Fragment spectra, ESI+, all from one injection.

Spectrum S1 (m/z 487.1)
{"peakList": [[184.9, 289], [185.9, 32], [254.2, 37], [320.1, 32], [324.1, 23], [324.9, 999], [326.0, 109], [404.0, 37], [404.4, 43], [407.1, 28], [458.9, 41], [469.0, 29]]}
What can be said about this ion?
Ion formula probably C21H20NaO12+. This ion alone may not settle the call. Retention time: 33.6 min. Collision energy 35.

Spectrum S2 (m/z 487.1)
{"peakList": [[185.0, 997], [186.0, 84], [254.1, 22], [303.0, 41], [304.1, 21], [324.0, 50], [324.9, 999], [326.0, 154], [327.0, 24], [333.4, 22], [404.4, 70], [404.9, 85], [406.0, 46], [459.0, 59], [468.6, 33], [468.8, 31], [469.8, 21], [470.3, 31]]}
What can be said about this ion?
Ion formula probably C21H20NaO12+. This ion alone may not settle the call. Retention time: 32.6 min. Collision energy 35.

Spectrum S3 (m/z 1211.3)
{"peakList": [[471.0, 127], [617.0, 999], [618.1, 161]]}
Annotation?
Ion formula C54H60NaO30+; adduct and structure open. This ion alone may not settle the call. Retention time: 34.0 min. Collision energy 35.

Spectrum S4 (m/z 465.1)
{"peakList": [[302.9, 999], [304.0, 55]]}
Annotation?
Ion formula probably C21H21O12+. This scan alone may not settle the call. Retention time: 32.7 min. Collision energy 35.

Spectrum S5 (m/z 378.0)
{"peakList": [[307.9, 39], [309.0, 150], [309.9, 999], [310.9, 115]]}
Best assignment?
Ion formula probably C15H17Cl3N3O2+. The selected precursor is its M+2 isotope peak. Retention time: 33.4 min. Collision energy 35.

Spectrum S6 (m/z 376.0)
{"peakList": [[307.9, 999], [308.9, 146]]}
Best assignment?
Ion formula probably C15H17Cl3N3O2+. This scan alone may not settle the call. Retention time: 33.4 min. Collision energy 35.

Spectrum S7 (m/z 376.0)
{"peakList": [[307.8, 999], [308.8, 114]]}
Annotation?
Ion formula probably C15H17Cl3N3O2+. This scan alone may not settle the call. Retention time: 33.3 min. Collision energy 35.

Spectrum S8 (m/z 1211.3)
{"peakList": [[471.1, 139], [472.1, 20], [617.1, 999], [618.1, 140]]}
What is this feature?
Ion formula probably C54H60NaO30+. The call may need more than this one scan. Retention time: 33.2 min. Collision energy 35.

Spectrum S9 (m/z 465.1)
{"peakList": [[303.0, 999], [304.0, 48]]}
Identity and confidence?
Ion formula probably C21H21O12+. This scan alone may not settle the call. Confidence 0.85. Retention time: 33.7 min. Collision energy 35.

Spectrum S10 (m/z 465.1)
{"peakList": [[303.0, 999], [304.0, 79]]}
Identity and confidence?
Ion formula probably C21H21O12+. This scan alone may not settle the call. Retention time: 33.5 min. Collision energy 35.

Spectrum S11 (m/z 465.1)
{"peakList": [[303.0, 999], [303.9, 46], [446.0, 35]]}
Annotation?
Ion formula probably C21H21O12+. This scan alone may not settle the call. Retention time: 33.4 min. Collision energy 35.

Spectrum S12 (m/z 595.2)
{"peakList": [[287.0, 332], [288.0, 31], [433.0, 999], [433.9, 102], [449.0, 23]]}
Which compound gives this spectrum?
Ion formula C27H31O15+; adduct and structure open. This scan alone may not settle the call. Retention time: 34.0 min. Collision energy 35.

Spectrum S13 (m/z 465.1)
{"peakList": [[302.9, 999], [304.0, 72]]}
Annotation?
Ion formula probably C21H21O12+. This scan alone may not settle the call. Retention time: 32.8 min. Collision energy 35.

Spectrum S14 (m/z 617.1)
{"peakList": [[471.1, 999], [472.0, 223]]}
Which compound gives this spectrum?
Ion formula C27H30NaO15+; adduct and structure open. This ion alone may not settle the call. Retention time: 34.0 min. Collision energy 35.

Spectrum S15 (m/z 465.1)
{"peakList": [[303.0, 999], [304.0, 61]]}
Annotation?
Ion formula probably C21H21O12+. This scan alone may not settle the call. Retention time: 33.6 min. Collision energy 35.

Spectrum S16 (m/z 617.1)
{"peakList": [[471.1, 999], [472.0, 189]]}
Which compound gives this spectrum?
Ion formula C27H30NaO15+; adduct and structure open. This ion alone may not settle the call. Retention time: 33.2 min. Collision energy 35.

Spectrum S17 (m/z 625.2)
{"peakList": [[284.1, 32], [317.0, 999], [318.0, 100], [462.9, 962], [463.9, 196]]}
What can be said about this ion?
Ion formula probably C28H33O16+. The call may need more than this one scan. Retention time: 33.8 min. Collision energy 35.

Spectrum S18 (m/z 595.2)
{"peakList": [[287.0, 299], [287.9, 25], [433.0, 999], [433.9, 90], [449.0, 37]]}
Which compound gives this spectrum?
Ion formula C27H31O15+; adduct and structure open. This scan alone may not settle the call. Retention time: 33.2 min. Collision energy 35.

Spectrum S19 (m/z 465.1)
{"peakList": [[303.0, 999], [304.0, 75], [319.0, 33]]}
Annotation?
Ion formula C21H21O12+; adduct and structure open. Possibly formed in the source. Confidence 0.93. Retention time: 33.8 min. Collision energy 35.

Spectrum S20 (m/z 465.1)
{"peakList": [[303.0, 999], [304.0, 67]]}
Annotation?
Ion formula probably C21H21O12+. This scan alone may not settle the call. Retention time: 32.9 min. Collision energy 35.

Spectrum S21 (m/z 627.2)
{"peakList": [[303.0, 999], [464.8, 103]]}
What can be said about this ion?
Ion formula C27H31O17+; adduct and structure open. This scan alone may not settle the call. Retention time: 33.0 min. Collision energy 35.

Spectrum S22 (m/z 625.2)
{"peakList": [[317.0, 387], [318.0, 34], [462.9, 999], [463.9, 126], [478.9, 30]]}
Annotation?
Ion formula probably C28H33O16+. The call may need more than this one scan. Retention time: 34.3 min. Collision energy 35.

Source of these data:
Source given for the study: Lotus japonicus
MS platform: LTQ-FT (Thermo Fisher Scientific)
Sample: tissue: stem; ecotype: B-129; organism: Lotus japonicus
Study: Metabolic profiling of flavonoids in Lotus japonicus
